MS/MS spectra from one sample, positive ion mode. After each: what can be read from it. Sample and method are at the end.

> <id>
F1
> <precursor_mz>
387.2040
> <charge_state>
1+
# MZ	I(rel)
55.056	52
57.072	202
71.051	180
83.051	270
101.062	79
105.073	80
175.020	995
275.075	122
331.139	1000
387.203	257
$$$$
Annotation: Ion formula probably C19H32NO5S+. What was isolated is the M+1 isotope of that ion. RT 405 s.

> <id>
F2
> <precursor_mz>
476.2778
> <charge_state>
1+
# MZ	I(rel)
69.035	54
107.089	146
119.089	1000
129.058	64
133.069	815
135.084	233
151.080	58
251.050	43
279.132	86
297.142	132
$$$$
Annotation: Composition C23H43NO7P+; not identified further. A better scan would help confirm this. Some main peaks are unassigned, so the spectrum may be mixed. RT 407 s.

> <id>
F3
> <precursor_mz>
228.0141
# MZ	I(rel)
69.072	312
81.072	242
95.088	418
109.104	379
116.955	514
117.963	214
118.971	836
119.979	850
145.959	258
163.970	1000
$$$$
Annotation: Reads as inorganic or metal-containing ion. Confidence 0.80. RT 421 s.

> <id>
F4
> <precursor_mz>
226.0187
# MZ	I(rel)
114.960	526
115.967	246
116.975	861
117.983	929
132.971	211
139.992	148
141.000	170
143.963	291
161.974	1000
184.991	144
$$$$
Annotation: Reads as inorganic or metal-containing ion. Confidence 0.80. RT 424 s.

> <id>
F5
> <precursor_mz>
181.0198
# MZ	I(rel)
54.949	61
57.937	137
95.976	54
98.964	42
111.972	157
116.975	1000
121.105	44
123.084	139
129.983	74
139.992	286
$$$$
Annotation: Reads as inorganic or metal-containing ion. Confidence 0.80. RT 428 s.

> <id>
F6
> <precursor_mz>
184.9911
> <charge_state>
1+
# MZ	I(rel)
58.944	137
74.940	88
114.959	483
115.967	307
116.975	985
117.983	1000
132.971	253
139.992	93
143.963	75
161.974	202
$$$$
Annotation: Reads as inorganic or metal-containing ion. Confidence 0.80. RT 432 s.

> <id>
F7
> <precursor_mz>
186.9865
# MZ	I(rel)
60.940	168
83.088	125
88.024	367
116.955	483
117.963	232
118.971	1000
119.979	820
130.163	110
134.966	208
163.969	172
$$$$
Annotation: Reads as inorganic or metal-containing ion. Confidence 0.80. RT 443 s.

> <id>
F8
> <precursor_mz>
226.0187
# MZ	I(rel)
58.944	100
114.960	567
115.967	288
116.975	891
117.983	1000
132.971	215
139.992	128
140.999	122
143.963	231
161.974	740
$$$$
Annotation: Reads as inorganic or metal-containing ion. Confidence 0.80. RT 447 s.

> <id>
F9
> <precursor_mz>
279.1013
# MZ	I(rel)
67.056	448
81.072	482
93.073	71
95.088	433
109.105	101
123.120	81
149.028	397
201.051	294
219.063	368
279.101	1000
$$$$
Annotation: Ion formula probably C18H15O3+. A better scan would help confirm this. Some main peaks are unassigned, so the spectrum may be mixed. RT 447 s.

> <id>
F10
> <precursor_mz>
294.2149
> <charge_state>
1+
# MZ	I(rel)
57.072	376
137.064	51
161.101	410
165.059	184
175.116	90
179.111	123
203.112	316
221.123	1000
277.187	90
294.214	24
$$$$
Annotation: Ion formula probably C18H29O3+. What was isolated is the M+1 isotope of that ion. RT 450 s.

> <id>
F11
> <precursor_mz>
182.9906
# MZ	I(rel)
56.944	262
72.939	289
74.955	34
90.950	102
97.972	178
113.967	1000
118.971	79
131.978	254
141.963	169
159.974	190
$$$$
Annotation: Reads as inorganic or metal-containing ion. Confidence 0.80. RT 456 s.

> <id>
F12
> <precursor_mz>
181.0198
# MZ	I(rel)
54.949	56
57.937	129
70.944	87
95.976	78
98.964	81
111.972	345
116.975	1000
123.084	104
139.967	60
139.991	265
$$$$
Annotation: Reads as inorganic or metal-containing ion. Confidence 0.80. RT 458 s.

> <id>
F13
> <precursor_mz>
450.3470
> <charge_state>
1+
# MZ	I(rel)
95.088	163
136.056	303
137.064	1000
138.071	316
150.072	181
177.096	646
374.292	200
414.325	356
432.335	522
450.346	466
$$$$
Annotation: Mass differences fit H2O to 432.335, 2 H2O to 414.325. RT 461 s.

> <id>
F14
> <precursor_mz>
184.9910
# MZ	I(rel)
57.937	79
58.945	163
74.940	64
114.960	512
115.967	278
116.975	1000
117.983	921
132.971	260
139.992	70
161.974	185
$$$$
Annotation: Reads as inorganic or metal-containing ion. Confidence 0.80. RT 463 s.

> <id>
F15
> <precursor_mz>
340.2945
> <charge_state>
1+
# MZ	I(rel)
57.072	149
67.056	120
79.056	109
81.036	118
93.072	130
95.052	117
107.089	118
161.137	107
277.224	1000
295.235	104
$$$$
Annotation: Mass differences fit C2H7N to 295.235. RT 463 s.

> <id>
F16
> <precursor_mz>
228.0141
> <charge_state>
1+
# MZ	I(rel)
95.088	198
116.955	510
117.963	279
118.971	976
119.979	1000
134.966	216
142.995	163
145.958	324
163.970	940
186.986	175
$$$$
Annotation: Reads as inorganic or metal-containing ion. Confidence 0.80. RT 466 s.

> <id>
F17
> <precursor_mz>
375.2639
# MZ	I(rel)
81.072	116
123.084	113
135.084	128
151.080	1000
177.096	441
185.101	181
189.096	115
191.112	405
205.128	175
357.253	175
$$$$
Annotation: Mass differences fit H2O to 357.253. RT 467 s.

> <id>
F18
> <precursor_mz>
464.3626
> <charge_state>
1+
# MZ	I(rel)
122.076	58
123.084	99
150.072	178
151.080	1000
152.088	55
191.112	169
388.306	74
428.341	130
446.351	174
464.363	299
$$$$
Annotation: Mass differences fit H2O to 446.351, 2 H2O to 428.341. RT 475 s.

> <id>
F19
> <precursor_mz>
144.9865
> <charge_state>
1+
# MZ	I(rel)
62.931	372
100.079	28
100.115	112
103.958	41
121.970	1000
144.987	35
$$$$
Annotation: Reads as inorganic or metal-containing ion. Confidence 0.80. RT 476 s.

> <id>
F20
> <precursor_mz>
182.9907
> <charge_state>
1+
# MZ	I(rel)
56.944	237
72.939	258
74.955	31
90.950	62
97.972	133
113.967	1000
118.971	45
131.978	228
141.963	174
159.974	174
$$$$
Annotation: Reads as inorganic or metal-containing ion. Confidence 0.80. RT 487 s.

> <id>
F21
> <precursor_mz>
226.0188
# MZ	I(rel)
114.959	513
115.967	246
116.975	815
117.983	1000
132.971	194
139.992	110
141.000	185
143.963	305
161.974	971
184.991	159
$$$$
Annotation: Reads as inorganic or metal-containing ion. Confidence 0.80. RT 492 s.

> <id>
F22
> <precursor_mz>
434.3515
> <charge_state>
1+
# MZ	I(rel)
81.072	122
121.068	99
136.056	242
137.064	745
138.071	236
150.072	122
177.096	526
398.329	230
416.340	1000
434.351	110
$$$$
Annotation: Mass differences fit H2O to 416.340, 2 H2O to 398.329. RT 493 s.

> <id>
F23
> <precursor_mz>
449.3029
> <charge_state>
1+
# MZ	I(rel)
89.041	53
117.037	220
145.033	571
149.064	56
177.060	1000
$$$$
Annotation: Ion formula probably C23H46O6P+. Another ion of the same compound would help confirm this. Some main peaks are unassigned, so the spectrum may be mixed. RT 494 s.

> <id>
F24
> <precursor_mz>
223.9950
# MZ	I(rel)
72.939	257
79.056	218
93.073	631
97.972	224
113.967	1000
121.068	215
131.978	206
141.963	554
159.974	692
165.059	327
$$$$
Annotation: Reads as inorganic or metal-containing ion. Confidence 0.80. RT 498 s.

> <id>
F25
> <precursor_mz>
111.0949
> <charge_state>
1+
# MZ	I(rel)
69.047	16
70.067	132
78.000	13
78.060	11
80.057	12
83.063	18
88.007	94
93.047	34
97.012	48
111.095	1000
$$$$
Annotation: Mass differences fit C2H4 to 83.063, C3H6 to 69.047. RT 511 s.

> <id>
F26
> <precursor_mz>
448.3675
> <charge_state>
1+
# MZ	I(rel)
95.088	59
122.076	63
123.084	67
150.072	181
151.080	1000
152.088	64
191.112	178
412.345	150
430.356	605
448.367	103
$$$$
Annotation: Mass differences fit H2O to 430.356, 2 H2O to 412.345. RT 511 s.

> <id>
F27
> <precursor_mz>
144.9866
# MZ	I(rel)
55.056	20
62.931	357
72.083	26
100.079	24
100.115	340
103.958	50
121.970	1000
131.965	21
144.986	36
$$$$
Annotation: Reads as inorganic or metal-containing ion. Confidence 0.80. RT 515 s.

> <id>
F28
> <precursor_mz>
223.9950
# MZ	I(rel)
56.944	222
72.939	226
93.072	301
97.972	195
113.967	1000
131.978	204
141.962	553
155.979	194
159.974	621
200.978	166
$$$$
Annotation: Reads as inorganic or metal-containing ion. Confidence 0.80. RT 520 s.

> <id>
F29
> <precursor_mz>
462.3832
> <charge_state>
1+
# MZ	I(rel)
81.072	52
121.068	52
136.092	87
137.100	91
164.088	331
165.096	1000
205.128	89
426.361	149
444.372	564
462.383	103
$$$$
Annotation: Mass differences fit H2O to 444.372, 2 H2O to 426.361. RT 526 s.

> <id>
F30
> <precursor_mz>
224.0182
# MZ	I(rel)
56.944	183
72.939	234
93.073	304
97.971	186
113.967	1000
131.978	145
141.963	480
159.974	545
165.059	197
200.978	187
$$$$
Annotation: Reads as inorganic or metal-containing ion. A better scan would help confirm this. Confidence 0.71. RT 526 s.

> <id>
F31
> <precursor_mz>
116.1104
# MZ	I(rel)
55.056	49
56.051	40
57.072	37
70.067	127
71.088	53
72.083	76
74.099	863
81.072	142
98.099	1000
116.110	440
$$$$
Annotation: Mass differences fit H2O to 98.099, H2O + NH3 to 81.072. RT 540 s.

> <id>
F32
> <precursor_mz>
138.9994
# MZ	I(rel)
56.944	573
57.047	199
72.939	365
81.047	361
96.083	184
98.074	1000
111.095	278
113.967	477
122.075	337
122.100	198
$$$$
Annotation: Reads as inorganic or metal-containing ion. A better scan would help confirm this. Confidence 0.76. RT 541 s.

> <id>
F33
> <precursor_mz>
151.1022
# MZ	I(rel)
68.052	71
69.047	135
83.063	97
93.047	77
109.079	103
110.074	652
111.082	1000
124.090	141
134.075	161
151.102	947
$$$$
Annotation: Mass differences fit NH3 to 134.075, HCN to 124.090. RT 544 s.

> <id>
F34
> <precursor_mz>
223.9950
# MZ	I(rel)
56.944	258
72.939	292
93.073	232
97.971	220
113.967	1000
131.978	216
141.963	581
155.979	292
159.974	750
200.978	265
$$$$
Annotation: Reads as inorganic or metal-containing ion. Confidence 0.80. RT 548 s.

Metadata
Species: Mus musculus
MS platform: Q Exactive
Dataset: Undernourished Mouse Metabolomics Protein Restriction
